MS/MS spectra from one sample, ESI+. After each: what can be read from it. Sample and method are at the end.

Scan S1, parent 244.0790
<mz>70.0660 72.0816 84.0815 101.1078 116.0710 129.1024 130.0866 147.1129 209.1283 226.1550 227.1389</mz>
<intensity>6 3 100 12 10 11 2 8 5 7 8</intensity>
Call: Ion formula probably C8H15NNaO6+. Another ion of the same compound would help confirm this. Observed at 1.9 min.
Annotated peaks: 116.0710 C5H10NO2+ (C3H5NaO4 lost); 84.0815 C5H10N+ (C3H5NaO6 lost); 70.0660 C4H8N+ (C4H7NaO6 lost)

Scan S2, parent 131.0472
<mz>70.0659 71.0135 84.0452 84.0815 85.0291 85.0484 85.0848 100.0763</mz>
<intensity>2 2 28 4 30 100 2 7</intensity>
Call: Small ions: 85.0291 C4H5O2+, 84.0452 C4H6NO+. Observed at 1.9 min.

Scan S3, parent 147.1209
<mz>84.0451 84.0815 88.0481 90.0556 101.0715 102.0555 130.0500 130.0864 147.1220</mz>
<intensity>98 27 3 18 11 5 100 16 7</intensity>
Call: Ion formula probably C7H16NO2+. The selected precursor is its M+1 isotope peak. Observed at 1.9 min.

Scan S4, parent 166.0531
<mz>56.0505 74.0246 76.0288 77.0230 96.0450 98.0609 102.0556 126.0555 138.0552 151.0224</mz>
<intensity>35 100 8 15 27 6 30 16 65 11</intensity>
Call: Tentatively Methionine sulfoxide, C[S+]([O-])CCC(N)C(=O)O or a related isomer (C5H11NO3S, [M+H]+). Observed at 1.9 min.
Annotated peaks: 102.0556 C4H8NO2+ (CH4OS lost); 98.0609 C5H8NO+ (H4O2S lost); 96.0450 C5H6NO+ (H6O2S lost); 77.0230 C2H5O3+ (C3H7NS lost); 74.0246 C2H4NO2+ (C3H8OS lost); 56.0505 C3H6N+ (C2H6O3S lost)
Possible structures for C5H11NO3S [M+H]+ (probability): Methionine sulfoxide, C[S+]([O-])CCC(N)C(=O)O: 0.46; not listed: 0.54

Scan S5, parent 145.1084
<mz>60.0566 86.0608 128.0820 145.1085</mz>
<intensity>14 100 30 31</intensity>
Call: Likely 4-guanidinobutanamide, NC(=O)CCCN=C(N)N (C5H12N4O, [M+H]+). Observed at 2.0 min.
Annotated peaks: 145.1085 precursor; 128.0820 C5H10N3O+ (NH3 lost); 86.0608 C4H8NO+ (*CCCC(N)=O)
Possible structures for C5H12N4O [M+H]+ (probability): 4-guanidinobutanamide, NC(=O)CCCN=C(N)N: 0.82; not listed: 0.18

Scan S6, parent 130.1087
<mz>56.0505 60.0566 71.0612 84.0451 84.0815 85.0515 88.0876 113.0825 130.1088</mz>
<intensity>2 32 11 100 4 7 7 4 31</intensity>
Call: Likely formula C4H11N5 ([M+H]+, ion C4H12N5+). Some main peaks are unassigned, so the spectrum may be mixed. Observed at 2.0 min.

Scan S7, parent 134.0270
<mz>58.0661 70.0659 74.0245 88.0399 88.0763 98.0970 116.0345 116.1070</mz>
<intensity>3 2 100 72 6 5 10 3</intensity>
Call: Likely Thiazolidine-4-carboxylic acid, O=C(O)C1CSCN1 (C4H7NO2S, [M+H]+). Likely class: Carboxylic acids and derivatives. Observed at 2.0 min.
Annotated peaks: 88.0399 C3H6NO2+ (CH2S lost); 74.0245 C2H4NO2+ (C2H4S lost)
Possible structures for C4H7NO2S [M+H]+ (probability): Thiazolidine-4-carboxylic acid, O=C(O)C1CSCN1: 0.77; 2-amino-4-sulfanylidenebutanoic acid, NC(CC=S)C(=O)O: 0.05; not listed: 0.18

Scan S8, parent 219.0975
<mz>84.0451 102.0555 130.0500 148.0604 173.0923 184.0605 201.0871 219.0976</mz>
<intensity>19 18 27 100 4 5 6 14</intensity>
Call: [M+H]+ of C8H14N2O5; probably Alanine glutamate, CC(N)C(=O)NC(CCC(=O)O)C(=O)O or a near isomer. Likely class: Carboxylic acids and derivatives. Observed at 2.0 min.
Annotated peaks: 219.0976 precursor; 201.0871 C8H13N2O4+ (H2O lost); 184.0605 C8H10NO4+ (H2O + NH3 lost); 173.0923 C7H13N2O3+ (CH2O2 lost); 148.0604 C5H10NO4+ (C3H5NO lost); 130.0500 C5H8NO3+ (C3H7NO2 lost); 102.0555 C4H8NO2+ (C4H7NO3 lost); 84.0451 C4H6NO+ (C4H9NO4 lost)
Possible structures for C8H14N2O5 [M+H]+ (probability): Alanine glutamate, CC(N)C(=O)NC(CCC(=O)O)C(=O)O: 0.82; not listed: 0.18

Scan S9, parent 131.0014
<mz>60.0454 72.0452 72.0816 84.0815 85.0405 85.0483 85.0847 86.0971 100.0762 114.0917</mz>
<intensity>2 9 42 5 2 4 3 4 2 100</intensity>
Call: No confident match or formula. Observed at 2.0 min.

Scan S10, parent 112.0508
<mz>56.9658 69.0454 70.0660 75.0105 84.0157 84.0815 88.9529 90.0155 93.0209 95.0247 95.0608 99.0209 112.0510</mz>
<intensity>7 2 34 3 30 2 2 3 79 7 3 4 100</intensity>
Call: Ion formula probably C4H6N3O+. This scan alone may not settle the call. Some main peaks are unassigned, so the spectrum may be mixed. Observed at 2.0 min.

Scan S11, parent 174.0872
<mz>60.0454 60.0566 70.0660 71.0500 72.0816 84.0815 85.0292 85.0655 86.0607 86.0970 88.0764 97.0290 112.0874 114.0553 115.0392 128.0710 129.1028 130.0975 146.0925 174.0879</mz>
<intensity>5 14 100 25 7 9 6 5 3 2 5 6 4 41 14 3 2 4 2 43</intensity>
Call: Ion formula probably C6H12N3O3+. Observed at 2.1 min.
Annotated peaks: 174.0879 precursor; 130.0975 C5H12N3O+ (CO2 lost); 115.0392 C5H7O3+ (CH5N3 lost); 114.0553 C5H8NO2+ (CH4N2O lost); 97.0290 C5H5O2+ (CH7N3O lost); 88.0764 C4H10NO+ (C2H2N2O2 lost); 85.0655 C5H9O+ (CH3N3O2 lost); 85.0292 C4H5O2+ (C2H7N3O lost); 84.0815 C5H10N+ (CH2N2O3 lost); 72.0816 C4H10N+ (C2H2N2O3 lost); 71.0500 C4H7O+ (C2H5N3O2 lost); 70.0660 C4H8N+ (C2H4N2O3 lost); 60.0454 C2H6NO+ (C4H6N2O2 lost)
Possible structures for C6H11N3O3 [M+H]+ (probability): 2-oxoarginine, N=C(N)NCCCC(=O)C(=O)O: 0.39; not listed: 0.61

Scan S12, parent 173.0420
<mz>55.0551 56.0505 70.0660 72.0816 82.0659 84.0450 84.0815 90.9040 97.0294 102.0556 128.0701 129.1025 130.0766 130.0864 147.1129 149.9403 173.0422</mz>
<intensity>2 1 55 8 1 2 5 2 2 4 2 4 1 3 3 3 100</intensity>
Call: Unknown. Observed at 2.1 min.

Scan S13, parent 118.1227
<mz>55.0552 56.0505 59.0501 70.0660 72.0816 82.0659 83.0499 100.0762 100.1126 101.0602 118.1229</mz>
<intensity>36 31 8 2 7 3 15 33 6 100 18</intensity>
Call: Likely formula C6H15NO ([M+H]+, ion C6H16NO+). Some main peaks are unassigned, so the spectrum may be mixed. Observed at 2.1 min.

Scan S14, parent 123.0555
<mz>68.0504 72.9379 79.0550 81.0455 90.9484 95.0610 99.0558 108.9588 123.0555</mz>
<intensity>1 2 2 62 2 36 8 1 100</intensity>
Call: Likely imidazole propionate, O=C(O)CCc1c[nH]cn1 (C6H8N2O2, [M+H-H2O]+). Likely class: Azoles. Observed at 2.1 min.
Annotated peaks: 123.0555 precursor; 95.0610 C5H7N2+ (CO lost); 81.0455 C4H5N2+ (C2H2O lost)
Possible structures for C6H8N2O2 [M+H-H2O]+ (probability): imidazole propionate, O=C(O)CCc1c[nH]cn1: 0.81; not listed: 0.19

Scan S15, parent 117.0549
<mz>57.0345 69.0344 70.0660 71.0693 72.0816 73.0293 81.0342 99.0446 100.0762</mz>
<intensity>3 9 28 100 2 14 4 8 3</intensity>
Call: Small ions: 99.0446 C5H7O2+, 73.0293 C3H5O2+. Observed at 2.1 min.

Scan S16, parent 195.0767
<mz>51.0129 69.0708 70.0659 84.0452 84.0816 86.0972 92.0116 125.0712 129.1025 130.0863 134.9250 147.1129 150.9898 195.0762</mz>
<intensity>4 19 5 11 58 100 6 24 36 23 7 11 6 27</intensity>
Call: Ion formula probably C9H11N2O3+. May be an in-source fragment. Some main peaks are unassigned, so the spectrum may be mixed. Observed at 2.1 min.

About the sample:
Mass spectrometer: Q Exactive
Method: iterative inclusion list acquisition
Material: sewage sludge
Title: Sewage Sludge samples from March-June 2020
